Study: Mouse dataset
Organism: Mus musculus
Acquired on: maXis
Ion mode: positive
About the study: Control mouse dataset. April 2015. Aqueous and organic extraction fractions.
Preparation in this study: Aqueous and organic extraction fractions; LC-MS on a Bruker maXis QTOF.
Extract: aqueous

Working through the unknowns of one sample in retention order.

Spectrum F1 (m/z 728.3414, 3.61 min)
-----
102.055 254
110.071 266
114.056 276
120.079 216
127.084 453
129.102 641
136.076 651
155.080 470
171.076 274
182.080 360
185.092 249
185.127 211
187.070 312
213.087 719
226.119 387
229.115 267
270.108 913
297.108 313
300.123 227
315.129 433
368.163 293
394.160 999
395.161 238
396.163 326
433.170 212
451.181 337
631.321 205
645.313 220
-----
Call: Small ions: 136.076 C8H10NO+, 102.055 C4H8NO2+. Possible markers: 136.076 (tyrosine immonium). Formula: undetermined. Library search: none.

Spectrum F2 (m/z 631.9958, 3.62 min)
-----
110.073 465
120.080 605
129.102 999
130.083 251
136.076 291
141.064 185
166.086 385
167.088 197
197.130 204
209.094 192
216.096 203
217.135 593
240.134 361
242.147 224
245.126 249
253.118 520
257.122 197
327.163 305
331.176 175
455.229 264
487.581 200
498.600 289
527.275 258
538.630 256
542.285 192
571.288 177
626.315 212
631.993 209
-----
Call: Small ions: 136.076 C8H10NO+. Possible markers: 136.076 (tyrosine immonium). Formula: undetermined. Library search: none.

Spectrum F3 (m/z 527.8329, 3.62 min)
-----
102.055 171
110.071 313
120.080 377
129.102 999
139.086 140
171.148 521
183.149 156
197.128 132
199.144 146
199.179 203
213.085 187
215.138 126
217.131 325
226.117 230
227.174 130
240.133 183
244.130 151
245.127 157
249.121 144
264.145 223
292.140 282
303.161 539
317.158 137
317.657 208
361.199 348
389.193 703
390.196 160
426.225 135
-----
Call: Small ions: 102.055 C4H8NO2+. Formula: undetermined. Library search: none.
